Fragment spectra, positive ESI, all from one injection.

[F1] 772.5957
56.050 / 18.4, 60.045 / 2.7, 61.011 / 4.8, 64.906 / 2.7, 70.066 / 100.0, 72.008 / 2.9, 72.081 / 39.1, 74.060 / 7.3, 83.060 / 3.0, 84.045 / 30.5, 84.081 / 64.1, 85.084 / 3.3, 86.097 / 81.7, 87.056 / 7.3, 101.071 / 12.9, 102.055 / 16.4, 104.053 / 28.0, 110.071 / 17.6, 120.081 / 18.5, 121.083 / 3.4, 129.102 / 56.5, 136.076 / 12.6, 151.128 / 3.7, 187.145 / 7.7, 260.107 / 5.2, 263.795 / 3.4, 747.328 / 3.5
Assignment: Low-mass fragments fit 136.076 C8H10NO+, 129.102 C6H13N2O+, 120.081 C8H10N+, 110.071 C5H8N3+, 102.055 C4H8NO2+, 101.071 C4H9N2O+, 87.056 C3H7N2O+, 86.097 C5H12N+, 84.081 C5H10N+, 84.045 C4H6NO+, 74.060 C3H8NO+, 72.081 C4H10N+, 70.066 C4H8N+, 56.050 C3H6N+. Often a marker: 120.081 (phenylalanine immonium), 110.071 (histidine immonium), 86.097 (leucine or isoleucine immonium); isomers are possible. Eluted at 3.8 min.

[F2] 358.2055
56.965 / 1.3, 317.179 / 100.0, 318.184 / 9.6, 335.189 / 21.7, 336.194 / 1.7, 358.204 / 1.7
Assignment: Formula candidates: C18H32NO4S+ 0.11. Eluted at 7.5 min.

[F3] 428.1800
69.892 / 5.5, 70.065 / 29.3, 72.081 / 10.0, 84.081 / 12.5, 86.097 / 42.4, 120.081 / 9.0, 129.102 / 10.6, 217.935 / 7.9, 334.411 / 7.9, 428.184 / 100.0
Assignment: Low-mass fragments fit 129.102 C6H13N2O+, 120.081 C8H10N+, 86.097 C5H12N+, 84.081 C5H10N+, 72.081 C4H10N+, 70.065 C4H8N+. Often a marker: 120.081 (phenylalanine immonium), 86.097 (leucine or isoleucine immonium), 84.081 (lysine or pipecolate immonium); isomers are possible. Eluted at 3.2 min.

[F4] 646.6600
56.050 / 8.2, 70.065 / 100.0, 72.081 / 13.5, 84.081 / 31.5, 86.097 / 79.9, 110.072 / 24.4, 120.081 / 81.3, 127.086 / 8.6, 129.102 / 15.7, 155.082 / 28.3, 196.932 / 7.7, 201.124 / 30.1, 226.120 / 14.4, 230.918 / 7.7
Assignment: Low-mass fragments fit 155.082 C7H11N2O2+, 120.081 C8H10N+, 110.072 C5H8N3+, 86.097 C5H12N+, 84.081 C5H10N+, 72.081 C4H10N+, 70.065 C4H8N+, 56.050 C3H6N+. Often a marker: 120.081 (phenylalanine immonium), 110.072 (histidine immonium), 86.097 (leucine or isoleucine immonium); isomers are possible. Eluted at 3.9 min.

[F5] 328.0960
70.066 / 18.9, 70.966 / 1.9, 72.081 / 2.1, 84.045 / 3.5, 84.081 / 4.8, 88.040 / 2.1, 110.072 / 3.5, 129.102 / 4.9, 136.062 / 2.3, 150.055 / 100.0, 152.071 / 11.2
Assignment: Formula candidates: C13H18N3O5S+ 0.59. The first would be C13H17N3O5S as [M+H]+. Assuming C13H18N3O5S+: fragments: 152.071 C8H10NO2+, 150.055 C8H8NO2+, 129.102 C6H13N2O+, 84.081 C5H10N+, 70.066 C4H8N+. Eluted at 0.5 min.

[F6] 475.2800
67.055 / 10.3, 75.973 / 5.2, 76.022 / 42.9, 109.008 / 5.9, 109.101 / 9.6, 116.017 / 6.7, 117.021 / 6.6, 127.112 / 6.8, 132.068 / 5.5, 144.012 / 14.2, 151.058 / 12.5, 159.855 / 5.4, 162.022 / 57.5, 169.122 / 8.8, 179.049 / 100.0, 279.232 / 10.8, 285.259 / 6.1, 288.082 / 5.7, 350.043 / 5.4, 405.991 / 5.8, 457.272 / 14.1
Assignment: Low-mass fragments fit 127.112 C8H15O+, 109.101 C8H13+, 67.055 C5H7+. Eluted at 4.8 min.

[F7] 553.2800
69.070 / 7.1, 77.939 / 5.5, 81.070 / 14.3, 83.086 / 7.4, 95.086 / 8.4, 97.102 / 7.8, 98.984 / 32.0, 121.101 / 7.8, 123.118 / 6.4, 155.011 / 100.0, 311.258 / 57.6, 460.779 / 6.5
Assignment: A weak lead: LPI 16:1, C25H47O12P, [M+H-H2O]+. Eluted at 5.7 min.
Fragment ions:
m/z 69.070 C5H9+
m/z 81.070 C6H9+
m/z 83.086 C6H11+
m/z 95.086 C7H11+
m/z 97.102 C7H13+
m/z 98.984 H4O4P+
m/z 121.101 C9H13+
m/z 123.118 C9H15+
m/z 155.011 C3H8O5P+
m/z 311.258 C19H35O3+

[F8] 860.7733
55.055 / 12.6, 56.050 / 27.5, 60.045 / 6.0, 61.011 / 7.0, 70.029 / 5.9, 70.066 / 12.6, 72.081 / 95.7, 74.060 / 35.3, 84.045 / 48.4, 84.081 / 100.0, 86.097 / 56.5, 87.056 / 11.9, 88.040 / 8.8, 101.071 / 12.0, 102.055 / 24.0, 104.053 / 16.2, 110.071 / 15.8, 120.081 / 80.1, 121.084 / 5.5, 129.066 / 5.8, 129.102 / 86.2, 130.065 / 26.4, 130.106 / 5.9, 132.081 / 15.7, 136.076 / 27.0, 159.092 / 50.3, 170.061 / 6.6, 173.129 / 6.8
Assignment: Low-mass fragments fit 173.129 C8H17N2O2+, 159.092 C10H11N2+, 136.076 C8H10NO+, 132.081 C9H10N+, 130.065 C9H8N+, 129.102 C6H13N2O+, 129.066 C5H9N2O2+, 120.081 C8H10N+, 110.071 C5H8N3+, 102.055 C4H8NO2+, 101.071 C4H9N2O+, 88.040 C3H6NO2+, 87.056 C3H7N2O+, 86.097 C5H12N+, 84.081 C5H10N+, 84.045 C4H6NO+, 74.060 C3H8NO+, 72.081 C4H10N+, 70.066 C4H8N+, 70.029 C3H4NO+, 60.045 C2H6NO+, 56.050 C3H6N+, 55.055 C4H7+. Often a marker: 159.092 (tryptophan immonium), 136.076 (tyrosine immonium), 130.065 (indole methylene); isomers are possible. Eluted at 4.0 min.

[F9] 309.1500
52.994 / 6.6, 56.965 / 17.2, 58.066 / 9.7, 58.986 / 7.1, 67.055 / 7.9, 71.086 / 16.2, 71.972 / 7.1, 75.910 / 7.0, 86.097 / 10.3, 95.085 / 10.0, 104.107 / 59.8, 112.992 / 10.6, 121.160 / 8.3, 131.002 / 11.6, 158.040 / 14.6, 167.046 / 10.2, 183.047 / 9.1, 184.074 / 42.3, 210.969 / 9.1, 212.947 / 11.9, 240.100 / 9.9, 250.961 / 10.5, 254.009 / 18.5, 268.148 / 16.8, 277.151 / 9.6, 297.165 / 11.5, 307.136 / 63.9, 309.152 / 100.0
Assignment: Low-mass fragments fit 104.107 C5H14NO+, 95.085 C7H11+, 86.097 C5H12N+, 71.086 C5H11+, 67.055 C5H7+, 58.066 C3H8N+. Often a marker: 104.107 (choline); isomers are possible. Eluted at 6.2 min.

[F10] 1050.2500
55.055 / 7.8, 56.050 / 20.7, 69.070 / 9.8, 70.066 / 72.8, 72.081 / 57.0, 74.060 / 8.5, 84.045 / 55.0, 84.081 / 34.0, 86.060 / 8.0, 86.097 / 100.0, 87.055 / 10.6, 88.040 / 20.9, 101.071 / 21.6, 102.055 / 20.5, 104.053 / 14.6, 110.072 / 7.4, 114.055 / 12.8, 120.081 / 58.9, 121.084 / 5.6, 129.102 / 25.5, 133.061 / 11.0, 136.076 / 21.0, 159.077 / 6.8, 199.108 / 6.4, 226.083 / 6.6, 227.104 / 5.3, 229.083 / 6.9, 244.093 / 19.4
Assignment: Low-mass fragments fit 159.077 C6H11N2O3+, 136.076 C8H10NO+, 129.102 C6H13N2O+, 120.081 C8H10N+, 114.055 C5H8NO2+, 110.072 C5H8N3+, 102.055 C4H8NO2+, 101.071 C4H9N2O+, 88.040 C3H6NO2+, 87.055 C3H7N2O+, 86.097 C5H12N+, 86.060 C4H8NO+, 84.081 C5H10N+, 84.045 C4H6NO+, 74.060 C3H8NO+, 72.081 C4H10N+, 70.066 C4H8N+, 69.070 C5H9+, 56.050 C3H6N+, 55.055 C4H7+. Often a marker: 136.076 (tyrosine immonium), 120.081 (phenylalanine immonium), 86.097 (leucine or isoleucine immonium); isomers are possible. Eluted at 4.9 min.

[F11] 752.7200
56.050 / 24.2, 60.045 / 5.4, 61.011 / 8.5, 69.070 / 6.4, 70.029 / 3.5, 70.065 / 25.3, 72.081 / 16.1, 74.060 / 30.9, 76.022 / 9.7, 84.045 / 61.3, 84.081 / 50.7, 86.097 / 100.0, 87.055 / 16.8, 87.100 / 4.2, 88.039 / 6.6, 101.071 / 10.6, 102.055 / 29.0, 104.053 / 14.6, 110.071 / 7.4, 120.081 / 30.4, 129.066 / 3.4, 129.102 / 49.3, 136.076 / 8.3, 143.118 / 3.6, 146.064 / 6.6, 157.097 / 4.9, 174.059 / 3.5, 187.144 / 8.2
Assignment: Low-mass fragments fit 136.076 C8H10NO+, 129.102 C6H13N2O+, 120.081 C8H10N+, 110.071 C5H8N3+, 102.055 C4H8NO2+, 101.071 C4H9N2O+, 88.039 C3H6NO2+, 87.055 C3H7N2O+, 86.097 C5H12N+, 84.081 C5H10N+, 84.045 C4H6NO+, 74.060 C3H8NO+, 72.081 C4H10N+, 70.065 C4H8N+, 69.070 C5H9+, 60.045 C2H6NO+, 56.050 C3H6N+. Often a marker: 120.081 (phenylalanine immonium), 86.097 (leucine or isoleucine immonium), 84.081 (lysine or pipecolate immonium); isomers are possible. Eluted at 4.2 min.

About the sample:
Species: Mus musculus
Acquired on: Q Exactive
Preparation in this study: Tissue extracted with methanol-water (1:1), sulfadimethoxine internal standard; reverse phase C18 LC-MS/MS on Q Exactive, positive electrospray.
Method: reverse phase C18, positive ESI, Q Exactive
Extract: methanol-water (1:1)
Data set: ABX 3D Mouse Plates 1-16
Accession: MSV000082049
